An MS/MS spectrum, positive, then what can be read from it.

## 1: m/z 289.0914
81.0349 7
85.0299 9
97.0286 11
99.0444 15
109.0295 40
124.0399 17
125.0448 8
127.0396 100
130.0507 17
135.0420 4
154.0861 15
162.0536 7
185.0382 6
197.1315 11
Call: Composition C12H17O8+; not identified further. This scan alone may not settle the call. Observed at 0.3 min.
Peaks: m/z 127.0396 C6H7O3+; m/z 109.0295 C6H5O2+; m/z 99.0444 C5H7O2+; m/z 97.0286 C5H5O2+

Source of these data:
Source given for the study: food metagenome
MS platform: maXis
Material: Carrots_raw
Food category: food_source_plant
Setting: solid material, frozen
Extract: ethanol-water (19:1)
Method: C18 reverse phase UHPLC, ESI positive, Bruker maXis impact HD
Title: GFOP - Food - Beverage - Data set 1
Repository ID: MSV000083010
